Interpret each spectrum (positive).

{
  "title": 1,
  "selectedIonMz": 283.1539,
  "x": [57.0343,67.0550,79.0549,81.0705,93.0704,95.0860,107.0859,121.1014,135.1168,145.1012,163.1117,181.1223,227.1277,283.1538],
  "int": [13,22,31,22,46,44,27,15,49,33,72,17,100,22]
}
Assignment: Ion C15H23O5+, likely [M+H]+ of C15H22O5; structure open. Confidence 0.81. Energy setting: 27.5.
Peak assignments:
  m/z 57.0343 C3H5O+
  m/z 67.0550 C5H7+
  m/z 79.0549 C6H7+
  m/z 81.0705 C6H9+
  m/z 93.0704 C7H9+
  m/z 95.0860 C7H11+
  m/z 107.0859 C8H11+
  m/z 121.1014 C9H13+
  m/z 135.1168 C10H15+
  m/z 145.1012 C11H13+
  m/z 163.1117 C11H15O+
  m/z 181.1223 C11H17O2+
  m/z 227.1277 C12H19O4+
  m/z 283.1538 precursor

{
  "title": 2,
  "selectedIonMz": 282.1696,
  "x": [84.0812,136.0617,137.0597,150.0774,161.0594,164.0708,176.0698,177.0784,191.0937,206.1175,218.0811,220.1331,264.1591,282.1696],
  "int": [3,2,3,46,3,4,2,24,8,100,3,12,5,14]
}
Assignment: Ion C15H24NO4+, likely [M+H]+ of C15H23NO4; structure open. Confidence 0.70. Energy setting: 27.5.
Peak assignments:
  m/z 177.0784 C10H11NO2+•
  m/z 206.1175 C12H16NO2+
  m/z 220.1331 C13H18NO2+
  m/z 264.1591 C15H22NO3+
  m/z 282.1696 precursor

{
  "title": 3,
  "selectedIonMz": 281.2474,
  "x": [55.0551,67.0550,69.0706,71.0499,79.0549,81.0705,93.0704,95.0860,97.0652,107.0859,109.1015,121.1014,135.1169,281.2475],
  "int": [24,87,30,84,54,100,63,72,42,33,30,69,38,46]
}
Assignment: Composition C18H33O2+; not identified further. Class: Fatty Acyls. Confidence 1.00. Energy setting: 27.5.
Peak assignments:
  m/z 55.0551 C4H7+
  m/z 67.0550 C5H7+
  m/z 69.0706 C5H9+
  m/z 71.0499 C4H7O+
  m/z 79.0549 C6H7+
  m/z 81.0705 C6H9+
  m/z 93.0704 C7H9+
  m/z 95.0860 C7H11+
  m/z 97.0652 C6H9O+
  m/z 107.0859 C8H11+
  m/z 109.1015 C8H13+
  m/z 121.1014 C9H13+
  m/z 135.1169 C10H15+
  m/z 281.2475 precursor

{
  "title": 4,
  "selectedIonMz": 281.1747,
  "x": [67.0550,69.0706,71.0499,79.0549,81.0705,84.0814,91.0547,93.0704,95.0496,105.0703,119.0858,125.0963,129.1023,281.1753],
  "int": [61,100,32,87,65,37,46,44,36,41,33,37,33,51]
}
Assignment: By mass alone: 129.1023 C6H13N2O+, 125.0963 C8H13O+, 119.0858 C9H11+, 105.0703 C8H9+, 95.0496 C6H7O+, 93.0704 C7H9+, 91.0547 C7H7+. No confident formula. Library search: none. Energy setting: 27.5.

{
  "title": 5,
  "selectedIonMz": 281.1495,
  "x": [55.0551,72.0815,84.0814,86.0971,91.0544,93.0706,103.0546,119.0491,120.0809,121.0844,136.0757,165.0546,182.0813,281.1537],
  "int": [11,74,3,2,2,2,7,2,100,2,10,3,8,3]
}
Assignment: Likely Val-Tyr, CC(C)C(N)C(=O)NC(Cc1ccc(O)cc1)C(=O)O or a close isomer (C14H20N2O4, [M+H]+). Class: Carboxylic acids and derivatives. Confidence 0.83. Energy setting: 27.5.
Peak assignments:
  m/z 55.0551 C4H7+
  m/z 72.0815 C4H10N+
  m/z 103.0546 C8H7+
  m/z 120.0809 C8H10N+
  m/z 136.0757 C8H10NO+
  m/z 182.0813 C9H12NO3+
Structure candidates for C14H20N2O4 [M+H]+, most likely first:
  Val-Tyr, CC(C)C(N)C(=O)NC(Cc1ccc(O)cc1)C(=O)O: 83%
  none of these: 17%

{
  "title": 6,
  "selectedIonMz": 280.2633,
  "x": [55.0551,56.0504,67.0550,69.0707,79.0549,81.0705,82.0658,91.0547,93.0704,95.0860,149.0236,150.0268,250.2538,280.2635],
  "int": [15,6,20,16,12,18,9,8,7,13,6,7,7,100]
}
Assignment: Tentatively the lipid SPB 18:2;O2 (C18H35NO2, [M+H-H2O]+). Confidence 0.66. Energy setting: 27.5.
Peak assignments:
  m/z 55.0551 C4H7+
  m/z 56.0504 C3H6N+
  m/z 67.0550 C5H7+
  m/z 69.0707 C5H9+
  m/z 79.0549 C6H7+
  m/z 81.0705 C6H9+
  m/z 82.0658 C5H8N+
  m/z 91.0547 C7H7+
  m/z 93.0704 C7H9+
  m/z 95.0860 C7H11+
  m/z 250.2538 C17H32N+
  m/z 280.2635 precursor

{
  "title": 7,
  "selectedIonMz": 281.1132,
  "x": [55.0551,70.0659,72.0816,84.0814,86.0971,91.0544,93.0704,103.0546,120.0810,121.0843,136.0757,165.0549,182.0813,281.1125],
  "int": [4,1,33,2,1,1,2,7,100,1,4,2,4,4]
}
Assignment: Likely H-phe-asp-oh, NC(Cc1ccccc1)C(=O)NC(CC(=O)O)C(=O)O or a close isomer (C13H16N2O5, [M+H]+). Confidence 0.76. Energy setting: 27.5.
Peak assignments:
  m/z 55.0551 C4H7+
  m/z 72.0816 C4H10N+
  m/z 103.0546 C8H7+
  m/z 120.0810 C8H10N+
  m/z 281.1125 precursor
Structure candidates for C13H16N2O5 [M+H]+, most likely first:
  H-phe-asp-oh, NC(Cc1ccccc1)C(=O)NC(CC(=O)O)C(=O)O: 76%
  none of these: 24%

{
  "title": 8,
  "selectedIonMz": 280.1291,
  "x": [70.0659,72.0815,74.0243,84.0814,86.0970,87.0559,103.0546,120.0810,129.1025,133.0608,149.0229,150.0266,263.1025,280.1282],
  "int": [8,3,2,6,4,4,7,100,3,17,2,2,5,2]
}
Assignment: Tentatively Phe-Asn, NC(=O)CC(NC(=O)C(N)Cc1ccccc1)C(=O)O or a related isomer (C13H17N3O4, [M+H]+). Class: Carboxylic acids and derivatives. Confidence 0.70. Energy setting: 27.5.
Peak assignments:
  m/z 70.0659 C4H8N+
  m/z 84.0814 C5H10N+
  m/z 87.0559 C3H7N2O+
  m/z 103.0546 C8H7+
  m/z 120.0810 C8H10N+
  m/z 133.0608 C4H9N2O3+
  m/z 263.1025 C13H15N2O4+
  m/z 280.1282 precursor
Structure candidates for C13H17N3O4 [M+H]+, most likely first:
  Phe-Asn, NC(=O)CC(NC(=O)C(N)Cc1ccccc1)C(=O)O: 70%
  none of these: 30%

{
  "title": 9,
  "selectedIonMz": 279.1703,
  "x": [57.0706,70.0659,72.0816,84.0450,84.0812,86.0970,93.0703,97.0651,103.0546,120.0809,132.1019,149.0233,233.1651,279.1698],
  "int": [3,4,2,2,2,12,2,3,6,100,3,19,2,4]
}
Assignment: Tentatively H-Ile-Phe, CCC(C)C(N)C(=O)NC(Cc1ccccc1)C(=O)O or a related isomer (C15H22N2O3, [M+H]+). Class: Carboxylic acids and derivatives. Confidence 0.62. Energy setting: 27.5.
Peak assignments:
  m/z 70.0659 C4H8N+
  m/z 86.0970 C5H12N+
  m/z 103.0546 C8H7+
  m/z 120.0809 C8H10N+
  m/z 149.0233 C8H5O3+
  m/z 279.1698 precursor
Structure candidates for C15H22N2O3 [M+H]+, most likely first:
  H-Leu-Phe-OH, CC(C)CC(N)C(=O)NC(Cc1ccccc1)C(=O)O: 12%
  H-Phe-Leu-OH, CC(C)CC(NC(=O)C(N)Cc1ccccc1)C(=O)O: 6%
  H-Ile-Phe, CCC(C)C(N)C(=O)NC(Cc1ccccc1)C(=O)O: 5%
  Phenylalanylisoleucine, CCC(C)C(NC(=O)C(N)Cc1ccccc1)C(=O)O: 3%
  none of these: 74%

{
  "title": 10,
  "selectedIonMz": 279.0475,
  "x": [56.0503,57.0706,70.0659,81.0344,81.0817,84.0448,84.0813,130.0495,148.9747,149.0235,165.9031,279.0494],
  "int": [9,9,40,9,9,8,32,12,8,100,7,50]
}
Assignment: By mass alone: 130.0495 C5H8NO3+, 84.0448 C4H6NO+. No confident formula. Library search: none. Energy setting: 27.5.

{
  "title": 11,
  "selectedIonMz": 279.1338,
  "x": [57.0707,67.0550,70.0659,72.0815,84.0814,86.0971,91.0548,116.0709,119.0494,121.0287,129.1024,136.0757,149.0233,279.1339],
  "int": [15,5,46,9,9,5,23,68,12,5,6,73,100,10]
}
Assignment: Tentatively tyrosyl-proline, NC(Cc1ccc(O)cc1)C(=O)N1CCCC1C(=O)O or a related isomer (C14H18N2O4, [M+H]+). Class: Carboxylic acids and derivatives. Confidence 0.67. Energy setting: 27.5.
Peak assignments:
  m/z 57.0707 C4H9+
  m/z 67.0550 C5H7+
  m/z 70.0659 C4H8N+
  m/z 72.0815 C4H10N+
  m/z 84.0814 C5H10N+
  m/z 86.0971 C5H12N+
  m/z 91.0548 C7H7+
  m/z 116.0709 C5H10NO2+
  m/z 119.0494 C8H7O+
  m/z 121.0287 C7H5O2+
  m/z 129.1024 C6H13N2O+
  m/z 136.0757 C8H10NO+
  m/z 149.0233 C8H5O3+
  m/z 279.1339 precursor
Structure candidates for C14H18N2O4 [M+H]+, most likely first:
  tyrosyl-proline, NC(Cc1ccc(O)cc1)C(=O)N1CCCC1C(=O)O: 67%
  none of these: 33%

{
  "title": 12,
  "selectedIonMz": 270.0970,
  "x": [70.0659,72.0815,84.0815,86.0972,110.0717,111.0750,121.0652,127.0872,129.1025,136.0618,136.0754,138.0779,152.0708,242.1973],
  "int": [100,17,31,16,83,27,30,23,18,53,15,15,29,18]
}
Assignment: Tentative composition C12H16NO6+. The call may need more than this one scan. Energy setting: 27.5.

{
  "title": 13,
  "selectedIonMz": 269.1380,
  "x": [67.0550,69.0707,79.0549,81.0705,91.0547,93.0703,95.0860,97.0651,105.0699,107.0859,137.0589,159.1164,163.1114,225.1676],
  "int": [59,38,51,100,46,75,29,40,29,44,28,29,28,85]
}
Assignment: Precursor loses C6H10O5 to 107.0859. By mass alone: 107.0859 C8H11+, 105.0699 C8H9+, 97.0651 C6H9O+, 95.0860 C7H11+, 93.0703 C7H9+, 91.0547 C7H7+. No confident formula. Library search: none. Energy setting: 27.5.

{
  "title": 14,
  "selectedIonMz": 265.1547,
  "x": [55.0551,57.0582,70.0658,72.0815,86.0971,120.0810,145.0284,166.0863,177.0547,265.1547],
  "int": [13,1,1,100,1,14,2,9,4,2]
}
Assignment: Likely Valylphenylalanine, CC(C)C(N)C(=O)NC(Cc1ccccc1)C(=O)O or a close isomer (C14H20N2O3, [M+H]+). Class: Carboxylic acids and derivatives. Confidence 0.77. Energy setting: 27.5.
Peak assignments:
  m/z 55.0551 C4H7+
  m/z 72.0815 C4H10N+
  m/z 120.0810 C8H10N+
  m/z 166.0863 C9H12NO2+
  m/z 177.0547 C10H9O3+
  m/z 265.1547 precursor
Structure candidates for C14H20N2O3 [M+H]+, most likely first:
  Valylphenylalanine, CC(C)C(N)C(=O)NC(Cc1ccccc1)C(=O)O: 77%
  none of these: 23%

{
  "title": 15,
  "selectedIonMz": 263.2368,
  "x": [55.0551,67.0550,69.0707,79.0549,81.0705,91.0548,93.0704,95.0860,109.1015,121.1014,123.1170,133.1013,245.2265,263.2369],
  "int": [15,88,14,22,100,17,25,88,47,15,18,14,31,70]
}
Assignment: Composition C18H31O+; not identified further. Class: Fatty Acyls. Confidence 1.00. Energy setting: 27.5.
Peak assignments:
  m/z 55.0551 C4H7+
  m/z 67.0550 C5H7+
  m/z 69.0707 C5H9+
  m/z 79.0549 C6H7+
  m/z 81.0705 C6H9+
  m/z 91.0548 C7H7+
  m/z 93.0704 C7H9+
  m/z 95.0860 C7H11+
  m/z 109.1015 C8H13+
  m/z 121.1014 C9H13+
  m/z 123.1170 C9H15+
  m/z 133.1013 C10H13+
  m/z 245.2265 C18H29+
  m/z 263.2369 precursor

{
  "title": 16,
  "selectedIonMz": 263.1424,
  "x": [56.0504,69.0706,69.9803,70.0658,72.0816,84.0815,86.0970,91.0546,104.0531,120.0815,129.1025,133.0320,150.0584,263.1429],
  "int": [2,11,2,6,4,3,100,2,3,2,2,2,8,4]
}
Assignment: Ion C11H23N2O3S+, likely [M+H]+ of C11H22N2O3S; structure open. Class: Carboxylic acids and derivatives. Confidence 0.93. Energy setting: 27.5.
Peak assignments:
  m/z 69.0706 C5H9+
  m/z 70.0658 C4H8N+
  m/z 86.0970 C5H12N+
  m/z 150.0584 C5H12NO2S+
  m/z 263.1429 precursor
Structure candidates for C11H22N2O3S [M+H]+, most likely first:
  Leu-met, CSCCC(NC(=O)C(N)CC(C)C)C(=O)O: 17%
  H-Ile-Met-OH, CCC(C)C(N)C(=O)NC(CCSC)C(=O)O: 7%
  none of these: 76%

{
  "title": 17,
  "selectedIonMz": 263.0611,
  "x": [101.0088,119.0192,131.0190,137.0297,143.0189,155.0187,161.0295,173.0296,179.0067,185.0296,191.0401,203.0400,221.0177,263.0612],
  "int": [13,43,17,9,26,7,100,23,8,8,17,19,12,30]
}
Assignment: Precursor loses C2H4O2 to 203.0400, C5H8O4 to 131.0190, C6H10O5 to 101.0088. No confident formula. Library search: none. Energy setting: 27.5.

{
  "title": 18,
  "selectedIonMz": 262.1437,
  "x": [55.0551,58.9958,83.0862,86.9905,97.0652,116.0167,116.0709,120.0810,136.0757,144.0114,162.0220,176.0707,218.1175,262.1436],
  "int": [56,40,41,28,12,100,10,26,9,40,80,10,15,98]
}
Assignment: Tentative composition C15H20NO3+. Much of the strong signal is not assigned to this ion. Energy setting: 27.5.

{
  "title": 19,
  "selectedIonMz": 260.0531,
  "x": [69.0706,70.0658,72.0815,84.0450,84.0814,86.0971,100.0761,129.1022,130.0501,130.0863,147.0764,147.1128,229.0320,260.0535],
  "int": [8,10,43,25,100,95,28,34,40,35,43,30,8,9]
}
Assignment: Tentative composition C6H15NO8P+. The call may need more than this one scan. Confidence 0.72. Energy setting: 27.5.
Peak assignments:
  m/z 69.0706 C5H9+
  m/z 70.0658 C4H8N+
  m/z 72.0815 C4H10N+
  m/z 84.0450 C4H6NO+
  m/z 84.0814 C5H10N+
  m/z 86.0971 C5H12N+
  m/z 100.0761 C5H10NO+
  m/z 130.0501 C5H8NO3+
  m/z 130.0863 C6H12NO2+
  m/z 260.0535 precursor
Structure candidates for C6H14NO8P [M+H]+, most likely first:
  glycero-3-phosphoserine, NC(COP(=O)(O)OCC(O)CO)C(=O)O: 46%
  none of these: 54%

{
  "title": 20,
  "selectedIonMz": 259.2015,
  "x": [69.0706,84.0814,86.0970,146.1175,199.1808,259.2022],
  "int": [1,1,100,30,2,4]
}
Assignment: Tentatively Leu-leu-ome, COC(=O)C(CC(C)C)NC(=O)C(N)CC(C)C or a related isomer (C13H26N2O3, [M+H]+). Class: Carboxylic acids and derivatives. Confidence 0.52. Energy setting: 27.5.
Peak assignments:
  m/z 86.0970 C5H12N+
  m/z 146.1175 C7H16NO2+
  m/z 259.2022 precursor
Structure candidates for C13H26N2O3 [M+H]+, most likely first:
  Leu-leu-ome, COC(=O)C(CC(C)C)NC(=O)C(N)CC(C)C: 52%
  none of these: 48%

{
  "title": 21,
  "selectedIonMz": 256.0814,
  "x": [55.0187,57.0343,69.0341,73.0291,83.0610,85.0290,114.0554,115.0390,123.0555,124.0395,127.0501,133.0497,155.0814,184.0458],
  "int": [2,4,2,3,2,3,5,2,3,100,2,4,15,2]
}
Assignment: [M+H]+ of C11H13NO6; best candidate, uncertain: ribosylnicotinic acid, O=C([O-])c1ccc[n+](C2OC(CO)C(O)C2O)c1. Confidence 0.69. Energy setting: 27.5.
Peak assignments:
  m/z 57.0343 C3H5O+
  m/z 114.0554 C5H8NO2+
  m/z 124.0395 C6H6NO2+
  m/z 133.0497 C5H9O4+
Structure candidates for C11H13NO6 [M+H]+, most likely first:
  ribosylnicotinic acid, O=C([O-])c1ccc[n+](C2OC(CO)C(O)C2O)c1: 69%
  O=C([O-])c1ccc[n+](C2OCC(O)C(O)C2O)c1: 6%
  none of these: 25%

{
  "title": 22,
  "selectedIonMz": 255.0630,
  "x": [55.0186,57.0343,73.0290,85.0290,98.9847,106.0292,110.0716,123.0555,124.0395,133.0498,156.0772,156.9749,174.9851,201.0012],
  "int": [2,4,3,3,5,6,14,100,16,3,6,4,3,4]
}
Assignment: By mass alone: 124.0395 C6H6NO2+, 123.0555 C6H7N2O+, 110.0716 C5H8N3+. No confident formula. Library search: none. Energy setting: 27.5.

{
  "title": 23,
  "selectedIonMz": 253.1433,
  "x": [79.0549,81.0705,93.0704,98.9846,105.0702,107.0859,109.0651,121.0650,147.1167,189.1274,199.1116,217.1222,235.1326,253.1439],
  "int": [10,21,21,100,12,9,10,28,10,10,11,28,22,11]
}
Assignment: Composition C14H21O4+; not identified further. Confidence 1.00. Energy setting: 27.5.
Peak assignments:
  m/z 79.0549 C6H7+
  m/z 81.0705 C6H9+
  m/z 93.0704 C7H9+
  m/z 105.0702 C8H9+
  m/z 107.0859 C8H11+
  m/z 109.0651 C7H9O+
  m/z 121.0650 C8H9O+
  m/z 147.1167 C11H15+
  m/z 189.1274 C13H17O+
  m/z 199.1116 C14H15O+
  m/z 217.1222 C14H17O2+
  m/z 235.1326 C14H19O3+
  m/z 253.1439 precursor

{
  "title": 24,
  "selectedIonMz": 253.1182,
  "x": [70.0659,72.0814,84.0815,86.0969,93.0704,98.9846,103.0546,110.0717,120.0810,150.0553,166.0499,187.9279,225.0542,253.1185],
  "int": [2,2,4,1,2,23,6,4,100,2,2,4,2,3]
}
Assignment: Tentative composition C12H17N2O4+. Confidence 0.53. Energy setting: 27.5.
Peak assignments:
  m/z 103.0546 C8H7+
  m/z 120.0810 C8H10N+
  m/z 253.1185 precursor
Structure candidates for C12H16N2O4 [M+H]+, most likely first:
  H-Phe-Ser-OH, NC(Cc1ccccc1)C(=O)NC(CO)C(=O)O: 13%
  none of these: 87%

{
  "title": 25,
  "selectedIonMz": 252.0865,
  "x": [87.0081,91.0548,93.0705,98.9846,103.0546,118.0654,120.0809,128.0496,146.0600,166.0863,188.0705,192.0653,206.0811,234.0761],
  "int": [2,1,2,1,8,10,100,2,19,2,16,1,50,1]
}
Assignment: [M+H]+ of C12H13NO5, probably n-carboxyacetyl-d-phenylalanine, O=C(O)CC(=O)NC(Cc1ccccc1)C(=O)O. Class: Carboxylic acids and derivatives. Confidence 0.75. Energy setting: 27.5.
Peak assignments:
  m/z 103.0546 C8H7+
  m/z 118.0654 C8H8N+
  m/z 120.0809 C8H10N+ phenylalanine immonium
  m/z 146.0600 C9H8NO+
  m/z 188.0705 C11H10NO2+
  m/z 206.0811 C11H12NO3+
Structure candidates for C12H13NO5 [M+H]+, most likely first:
  n-carboxyacetyl-d-phenylalanine, O=C(O)CC(=O)NC(Cc1ccccc1)C(=O)O: 75%
  none of these: 25%

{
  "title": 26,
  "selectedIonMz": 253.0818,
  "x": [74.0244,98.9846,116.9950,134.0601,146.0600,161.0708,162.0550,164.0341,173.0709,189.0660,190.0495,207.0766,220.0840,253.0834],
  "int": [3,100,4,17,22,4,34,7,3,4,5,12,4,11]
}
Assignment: Ion C11H13N2O5+, likely [M+H]+ of C11H12N2O5; structure open. Much of the strong signal is not assigned to this ion. Energy setting: 27.5.

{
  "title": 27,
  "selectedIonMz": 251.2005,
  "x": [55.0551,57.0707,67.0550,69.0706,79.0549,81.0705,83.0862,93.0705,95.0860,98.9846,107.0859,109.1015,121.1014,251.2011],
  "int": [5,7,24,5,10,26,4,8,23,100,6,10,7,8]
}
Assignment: Composition C16H27O2+; not identified further. Much of the strong signal is not assigned to this ion. Energy setting: 27.5.

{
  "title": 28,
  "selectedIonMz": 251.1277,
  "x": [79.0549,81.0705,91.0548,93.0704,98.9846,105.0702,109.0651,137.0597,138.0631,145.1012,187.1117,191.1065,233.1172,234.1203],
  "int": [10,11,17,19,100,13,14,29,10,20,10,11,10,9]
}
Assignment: Composition C14H19O4+; not identified further. Confidence 1.00. Energy setting: 27.5.
Peak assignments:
  m/z 79.0549 C6H7+
  m/z 81.0705 C6H9+
  m/z 91.0548 C7H7+
  m/z 93.0704 C7H9+
  m/z 105.0702 C8H9+
  m/z 109.0651 C7H9O+
  m/z 137.0597 C8H9O2+
  m/z 145.1012 C11H13+
  m/z 187.1117 C13H15O+
  m/z 191.1065 C12H15O2+
  m/z 233.1172 C14H17O3+

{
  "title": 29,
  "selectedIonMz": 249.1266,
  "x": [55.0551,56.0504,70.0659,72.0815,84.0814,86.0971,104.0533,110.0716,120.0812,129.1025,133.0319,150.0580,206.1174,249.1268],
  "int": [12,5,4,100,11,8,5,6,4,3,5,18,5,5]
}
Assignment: Likely CSCCC(NC(=O)C(N)C(C)C)C(=O)O or a close isomer (C10H20N2O3S, [M+H]+). Confidence 0.77. Energy setting: 27.5.
Peak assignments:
  m/z 55.0551 C4H7+
  m/z 56.0504 C3H6N+
  m/z 70.0659 C4H8N+
  m/z 72.0815 C4H10N+
  m/z 84.0814 C5H10N+
  m/z 86.0971 C5H12N+
  m/z 104.0533 C4H10NS+
  m/z 120.0812 C8H10N+
  m/z 133.0319 C5H9O2S+
  m/z 150.0580 C5H12NO2S+
  m/z 249.1268 precursor
Structure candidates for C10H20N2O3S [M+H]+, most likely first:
  CSCCC(NC(=O)C(N)C(C)C)C(=O)O: 77%
  none of these: 23%

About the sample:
Organism listed for the study: Portulaca oleracea
Mass spectrometer: Q Exactive
Title: Reference metabolome of Portulaca oleracea, several tissues, redundant spectra removed
